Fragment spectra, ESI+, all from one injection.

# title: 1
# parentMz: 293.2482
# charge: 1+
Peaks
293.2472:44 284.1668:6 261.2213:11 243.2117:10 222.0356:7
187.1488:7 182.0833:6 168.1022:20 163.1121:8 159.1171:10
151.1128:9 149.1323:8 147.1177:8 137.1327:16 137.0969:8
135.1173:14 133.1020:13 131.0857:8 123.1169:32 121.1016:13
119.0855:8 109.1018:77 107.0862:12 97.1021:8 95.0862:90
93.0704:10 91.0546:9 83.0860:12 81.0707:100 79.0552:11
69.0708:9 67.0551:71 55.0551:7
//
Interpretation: Tentatively the lipid FA 18:3 methyl ester (C19H32O2, [M+H]+). Observed at 6.0 min.
Peaks:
  m/z 55.0551 C4H7+
  m/z 67.0551 C5H7+
  m/z 69.0708 C5H9+
  m/z 79.0552 C6H7+
  m/z 81.0707 C6H9+
  m/z 83.0860 C6H11+
  m/z 91.0546 C7H7+
  m/z 93.0704 C7H9+
  m/z 95.0862 C7H11+
  m/z 97.1021 C7H13+
  m/z 107.0862 C8H11+
  m/z 109.1018 C8H13+
  m/z 119.0855 C9H11+
  m/z 121.1016 C9H13+
  m/z 123.1169 C9H15+
  m/z 131.0857 C10H11+
  m/z 133.1020 C10H13+
  m/z 135.1173 C10H15+
  m/z 137.0969 C9H13O+
  m/z 137.1327 C10H17+
  m/z 147.1177 C11H15+
  m/z 149.1323 C11H17+
  m/z 151.1128 C10H15O+
  m/z 159.1171 C12H15+
  m/z 163.1121 C11H15O+
  m/z 243.2117 C18H27+
  m/z 261.2213 C18H29O+
  m/z 293.2472 C19H33O2+ precursor

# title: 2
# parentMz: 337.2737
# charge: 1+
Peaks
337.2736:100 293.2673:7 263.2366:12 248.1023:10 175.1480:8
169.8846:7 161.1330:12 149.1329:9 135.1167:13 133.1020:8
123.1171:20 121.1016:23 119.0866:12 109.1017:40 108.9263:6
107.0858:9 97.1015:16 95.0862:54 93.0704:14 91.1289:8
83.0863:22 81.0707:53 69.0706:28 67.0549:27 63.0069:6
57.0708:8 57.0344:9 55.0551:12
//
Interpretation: Tentatively the lipid MG 18:2 (C21H38O4, [M+H-H2O]+). Observed at 6.0 min.
Peaks:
  m/z 55.0551 C4H7+
  m/z 57.0344 C3H5O+
  m/z 57.0708 C4H9+
  m/z 63.0069 CH3O3+
  m/z 67.0549 C5H7+
  m/z 69.0706 C5H9+
  m/z 81.0707 C6H9+
  m/z 83.0863 C6H11+
  m/z 93.0704 C7H9+
  m/z 95.0862 C7H11+
  m/z 97.1015 C7H13+
  m/z 107.0858 C8H11+
  m/z 109.1017 C8H13+
  m/z 119.0866 C9H11+
  m/z 121.1016 C9H13+
  m/z 123.1171 C9H15+
  m/z 133.1020 C10H13+
  m/z 135.1167 C10H15+
  m/z 149.1329 C11H17+
  m/z 161.1330 C12H17+
  m/z 175.1480 C13H19+
  m/z 337.2736 C21H37O3+ precursor

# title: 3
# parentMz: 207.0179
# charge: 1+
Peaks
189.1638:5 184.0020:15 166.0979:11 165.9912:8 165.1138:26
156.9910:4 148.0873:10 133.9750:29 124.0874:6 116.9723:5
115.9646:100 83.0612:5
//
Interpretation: Formula: undetermined. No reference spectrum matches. Observed at 6.1 min.

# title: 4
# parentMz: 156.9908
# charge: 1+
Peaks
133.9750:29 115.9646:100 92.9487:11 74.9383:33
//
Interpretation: Likely inorganic or metal-containing ion. Observed at 6.1 min.

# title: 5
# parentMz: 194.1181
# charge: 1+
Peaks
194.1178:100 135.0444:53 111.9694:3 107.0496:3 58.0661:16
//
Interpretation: Tentatively (4-carboxyphenyl)methyl-trimethylazanium, C[N+](C)(C)Cc1ccc(C(=O)O)cc1 (C11H16NO2, [M]+). Observed at 6.1 min.
Chance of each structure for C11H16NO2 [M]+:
  58% (4-carboxyphenyl)methyl-trimethylazanium, C[N+](C)(C)Cc1ccc(C(=O)O)cc1
  6% (3-carboxyphenyl)methyl-trimethylazanium, C[N+](C)(C)Cc1cccc(C(=O)O)c1
  36% not listed
Peaks:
  m/z 58.0661 C3H8N+
  m/z 107.0496 C7H7O+
  m/z 135.0444 C8H7O2+
  m/z 194.1178 C11H16NO2+ precursor

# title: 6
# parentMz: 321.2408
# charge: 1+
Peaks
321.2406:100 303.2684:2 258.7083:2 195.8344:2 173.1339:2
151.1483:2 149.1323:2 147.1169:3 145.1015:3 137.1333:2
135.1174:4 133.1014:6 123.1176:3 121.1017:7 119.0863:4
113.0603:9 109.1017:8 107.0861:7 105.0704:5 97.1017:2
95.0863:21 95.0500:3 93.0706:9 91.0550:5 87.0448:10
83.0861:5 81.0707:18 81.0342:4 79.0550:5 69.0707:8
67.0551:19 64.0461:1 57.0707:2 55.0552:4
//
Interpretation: Ion formula probably C18H34NaO3+. Observed at 6.1 min.
Peaks:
  m/z 55.0552 C4H7+
  m/z 57.0707 C4H9+
  m/z 67.0551 C5H7+
  m/z 69.0707 C5H9+
  m/z 79.0550 C6H7+
  m/z 81.0342 C5H5O+
  m/z 81.0707 C6H9+
  m/z 83.0861 C6H11+
  m/z 87.0448 C4H7O2+
  m/z 91.0550 C7H7+
  m/z 93.0706 C7H9+
  m/z 95.0500 C6H7O+
  m/z 95.0863 C7H11+
  m/z 97.1017 C7H13+
  m/z 105.0704 C8H9+
  m/z 107.0861 C8H11+
  m/z 109.1017 C8H13+
  m/z 113.0603 C6H9O2+
  m/z 119.0863 C9H11+
  m/z 121.1017 C9H13+
  m/z 123.1176 C9H15+
  m/z 133.1014 C10H13+
  m/z 135.1174 C10H15+
  m/z 137.1333 C10H17+
  m/z 145.1015 C11H13+
  m/z 147.1169 C11H15+
  m/z 149.1323 C11H17+
  m/z 151.1483 C11H19+
  m/z 173.1339 C13H17+
  m/z 321.2406 C18H34NaO3+ precursor

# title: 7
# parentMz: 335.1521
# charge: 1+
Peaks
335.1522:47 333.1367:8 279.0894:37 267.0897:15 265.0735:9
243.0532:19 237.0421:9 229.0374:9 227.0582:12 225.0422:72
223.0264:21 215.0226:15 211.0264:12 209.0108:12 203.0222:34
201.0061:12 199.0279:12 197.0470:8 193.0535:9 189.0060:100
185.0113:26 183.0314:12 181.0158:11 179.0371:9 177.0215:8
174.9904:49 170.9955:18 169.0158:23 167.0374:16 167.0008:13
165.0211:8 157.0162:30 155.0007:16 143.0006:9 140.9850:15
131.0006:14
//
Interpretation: Reads as nickel adduct ion (NiC16H27N3O+). Observed at 6.2 min.

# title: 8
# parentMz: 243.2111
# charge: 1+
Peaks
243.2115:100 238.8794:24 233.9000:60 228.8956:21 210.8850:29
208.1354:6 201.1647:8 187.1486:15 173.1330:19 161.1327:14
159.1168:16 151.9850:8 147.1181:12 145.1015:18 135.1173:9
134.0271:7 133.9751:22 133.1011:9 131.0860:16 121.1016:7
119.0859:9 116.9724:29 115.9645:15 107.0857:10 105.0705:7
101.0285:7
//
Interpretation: Composition C18H27+; not identified further. Another ion of the same compound would help confirm this. Observed at 6.2 min.

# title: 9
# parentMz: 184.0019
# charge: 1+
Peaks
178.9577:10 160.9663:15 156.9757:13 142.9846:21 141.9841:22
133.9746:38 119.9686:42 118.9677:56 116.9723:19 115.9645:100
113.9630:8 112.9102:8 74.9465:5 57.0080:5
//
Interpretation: Likely inorganic or metal-containing ion. Observed at 6.4 min.

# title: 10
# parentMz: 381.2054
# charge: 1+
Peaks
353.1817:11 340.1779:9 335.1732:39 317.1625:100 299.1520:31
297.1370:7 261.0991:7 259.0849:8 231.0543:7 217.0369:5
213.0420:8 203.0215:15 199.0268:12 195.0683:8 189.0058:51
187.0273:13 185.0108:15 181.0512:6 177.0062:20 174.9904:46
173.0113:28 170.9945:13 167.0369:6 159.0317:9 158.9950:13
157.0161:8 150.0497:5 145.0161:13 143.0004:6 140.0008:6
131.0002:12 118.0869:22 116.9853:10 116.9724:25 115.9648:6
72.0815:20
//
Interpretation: Small ions: 118.0869 C5H12NO2+, 72.0815 C4H10N+. Formula: undetermined. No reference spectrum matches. Observed at 6.4 min.

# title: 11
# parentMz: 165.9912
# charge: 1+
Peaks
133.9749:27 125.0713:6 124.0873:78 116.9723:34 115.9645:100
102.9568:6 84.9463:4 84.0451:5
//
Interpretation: Likely inorganic or metal-containing ion. Observed at 6.4 min.

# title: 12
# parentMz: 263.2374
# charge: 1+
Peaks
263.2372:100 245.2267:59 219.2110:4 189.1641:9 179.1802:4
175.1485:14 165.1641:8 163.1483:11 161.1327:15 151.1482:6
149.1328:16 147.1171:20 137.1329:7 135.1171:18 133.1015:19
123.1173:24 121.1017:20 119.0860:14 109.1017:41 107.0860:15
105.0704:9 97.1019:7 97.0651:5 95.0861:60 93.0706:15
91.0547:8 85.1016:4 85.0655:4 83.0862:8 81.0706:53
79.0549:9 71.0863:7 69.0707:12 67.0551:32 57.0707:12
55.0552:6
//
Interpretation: Composition C18H31O+; not identified further. Likely class: Fatty Acyls. Observed at 6.5 min.
Peaks:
  m/z 55.0552 C4H7+
  m/z 57.0707 C4H9+
  m/z 67.0551 C5H7+
  m/z 69.0707 C5H9+
  m/z 71.0863 C5H11+
  m/z 79.0549 C6H7+
  m/z 81.0706 C6H9+
  m/z 83.0862 C6H11+
  m/z 85.0655 C5H9O+
  m/z 85.1016 C6H13+
  m/z 91.0547 C7H7+
  m/z 93.0706 C7H9+
  m/z 95.0861 C7H11+
  m/z 97.0651 C6H9O+
  m/z 97.1019 C7H13+
  m/z 105.0704 C8H9+
  m/z 107.0860 C8H11+
  m/z 109.1017 C8H13+
  m/z 119.0860 C9H11+
  m/z 121.1017 C9H13+
  m/z 123.1173 C9H15+
  m/z 133.1015 C10H13+
  m/z 135.1171 C10H15+
  m/z 137.1329 C10H17+
  m/z 147.1171 C11H15+
  m/z 149.1328 C11H17+
  m/z 151.1482 C11H19+
  m/z 161.1327 C12H17+
  m/z 163.1483 C12H19+
  m/z 165.1641 C12H21+
  m/z 175.1485 C13H19+
  m/z 179.1802 C13H23+
  m/z 189.1641 C14H21+
  m/z 219.2110 C16H27+
  m/z 245.2267 C18H29+
  m/z 263.2372 C18H31O+ precursor

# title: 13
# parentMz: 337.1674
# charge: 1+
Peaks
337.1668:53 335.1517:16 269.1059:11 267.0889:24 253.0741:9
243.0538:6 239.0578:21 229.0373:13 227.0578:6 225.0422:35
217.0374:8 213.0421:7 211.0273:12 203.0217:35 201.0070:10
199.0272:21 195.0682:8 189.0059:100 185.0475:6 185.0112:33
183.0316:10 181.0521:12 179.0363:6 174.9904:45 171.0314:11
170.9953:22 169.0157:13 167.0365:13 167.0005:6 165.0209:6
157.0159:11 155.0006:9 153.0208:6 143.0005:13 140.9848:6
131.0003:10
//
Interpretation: Likely metal adduct ion. Observed at 6.5 min.

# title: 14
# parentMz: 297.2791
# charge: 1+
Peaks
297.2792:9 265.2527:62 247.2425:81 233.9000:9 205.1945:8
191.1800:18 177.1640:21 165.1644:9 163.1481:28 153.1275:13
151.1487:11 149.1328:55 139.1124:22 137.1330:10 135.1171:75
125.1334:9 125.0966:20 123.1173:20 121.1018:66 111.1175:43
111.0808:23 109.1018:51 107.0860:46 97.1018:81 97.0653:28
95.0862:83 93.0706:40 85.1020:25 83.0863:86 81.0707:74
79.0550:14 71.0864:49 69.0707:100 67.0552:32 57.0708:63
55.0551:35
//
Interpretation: Tentatively the lipid FA 18:1 methyl ester (C19H36O2, [M+H]+). Observed at 6.5 min.
Peaks:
  m/z 55.0551 C4H7+
  m/z 57.0708 C4H9+
  m/z 67.0552 C5H7+
  m/z 69.0707 C5H9+
  m/z 71.0864 C5H11+
  m/z 79.0550 C6H7+
  m/z 81.0707 C6H9+
  m/z 83.0863 C6H11+
  m/z 85.1020 C6H13+
  m/z 93.0706 C7H9+
  m/z 95.0862 C7H11+
  m/z 97.0653 C6H9O+
  m/z 97.1018 C7H13+
  m/z 107.0860 C8H11+
  m/z 109.1018 C8H13+
  m/z 111.0808 C7H11O+
  m/z 111.1175 C8H15+
  m/z 121.1018 C9H13+
  m/z 123.1173 C9H15+
  m/z 125.0966 C8H13O+
  m/z 125.1334 C9H17+
  m/z 135.1171 C10H15+
  m/z 137.1330 C10H17+
  m/z 139.1124 C9H15O+
  m/z 149.1328 C11H17+
  m/z 151.1487 C11H19+
  m/z 153.1275 C10H17O+
  m/z 163.1481 C12H19+
  m/z 165.1644 C12H21+
  m/z 247.2425 C18H31+
  m/z 265.2527 C18H33O+
  m/z 297.2792 C19H37O2+ precursor

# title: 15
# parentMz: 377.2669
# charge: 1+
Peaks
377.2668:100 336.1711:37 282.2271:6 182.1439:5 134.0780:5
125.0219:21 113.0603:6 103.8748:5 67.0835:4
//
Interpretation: Ion formula probably C21H38NaO4+. Observed at 6.6 min.

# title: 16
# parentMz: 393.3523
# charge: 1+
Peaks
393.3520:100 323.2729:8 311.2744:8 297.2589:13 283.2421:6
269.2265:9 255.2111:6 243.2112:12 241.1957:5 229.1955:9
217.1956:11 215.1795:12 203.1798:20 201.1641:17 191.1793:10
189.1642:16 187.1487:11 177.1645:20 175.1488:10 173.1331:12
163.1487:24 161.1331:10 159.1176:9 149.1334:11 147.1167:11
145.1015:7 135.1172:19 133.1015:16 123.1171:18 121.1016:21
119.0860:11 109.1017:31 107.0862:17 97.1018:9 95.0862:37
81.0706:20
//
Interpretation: Ion formula probably C29H45+. Observed at 6.6 min.
Peaks:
  m/z 81.0706 C6H9+
  m/z 95.0862 C7H11+
  m/z 97.1018 C7H13+
  m/z 107.0862 C8H11+
  m/z 109.1017 C8H13+
  m/z 119.0860 C9H11+
  m/z 121.1016 C9H13+
  m/z 123.1171 C9H15+
  m/z 133.1015 C10H13+
  m/z 135.1172 C10H15+
  m/z 145.1015 C11H13+
  m/z 147.1167 C11H15+
  m/z 149.1334 C11H17+
  m/z 159.1176 C12H15+
  m/z 161.1331 C12H17+
  m/z 163.1487 C12H19+
  m/z 173.1331 C13H17+
  m/z 175.1488 C13H19+
  m/z 177.1645 C13H21+
  m/z 187.1487 C14H19+
  m/z 189.1642 C14H21+
  m/z 191.1793 C14H23+
  m/z 201.1641 C15H21+
  m/z 203.1798 C15H23+
  m/z 215.1795 C16H23+
  m/z 217.1956 C16H25+
  m/z 229.1955 C17H25+
  m/z 241.1957 C18H25+
  m/z 243.2112 C18H27+
  m/z 255.2111 C19H27+
  m/z 269.2265 C20H29+
  m/z 283.2421 C21H31+
  m/z 297.2589 C22H33+
  m/z 311.2744 C23H35+
  m/z 393.3520 C29H45+ precursor

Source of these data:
Organism or sample type: Homo sapiens
Mass spectrometer: Q Exactive
Sample metadata: time: visit T2; clinical group: rheumatoid arthritis; treatment: anti-inflammatory diet; extract: methanol-water (1:1); material: feces; method: C18 reverse phase, ESI positive, Q Exactive
Project: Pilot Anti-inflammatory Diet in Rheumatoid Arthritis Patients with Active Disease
Keywords: rheumatoid arthritis, diet
Repository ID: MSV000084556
